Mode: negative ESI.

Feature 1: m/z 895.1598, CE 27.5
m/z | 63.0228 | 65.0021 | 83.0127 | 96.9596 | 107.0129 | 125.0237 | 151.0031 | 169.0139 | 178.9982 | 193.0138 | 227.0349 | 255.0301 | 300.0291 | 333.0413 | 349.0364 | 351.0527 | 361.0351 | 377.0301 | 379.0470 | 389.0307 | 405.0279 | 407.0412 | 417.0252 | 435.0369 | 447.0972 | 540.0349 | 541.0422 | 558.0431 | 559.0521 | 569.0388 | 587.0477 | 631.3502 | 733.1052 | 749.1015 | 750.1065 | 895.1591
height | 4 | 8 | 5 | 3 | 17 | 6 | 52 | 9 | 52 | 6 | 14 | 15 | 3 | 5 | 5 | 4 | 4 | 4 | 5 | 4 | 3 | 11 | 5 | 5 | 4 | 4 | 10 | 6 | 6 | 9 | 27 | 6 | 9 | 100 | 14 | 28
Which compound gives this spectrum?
Tentative composition C38H39O23S-. Estimated probability 0.80.
Annotated peaks: 125.0237 C6H5O3-; 169.0139 C7H5O5-; 193.0138 C9H5O5-; 227.0349 C13H7O4-; 379.0470 C20H11O8-; 407.0412 C21H11O9-; 447.0972 C18H23O11S-; 559.0521 C28H15O13-; 569.0388 C26H17O13S-; 733.1052 C35H25O18-; 895.1591 C38H39O23S- (precursor)
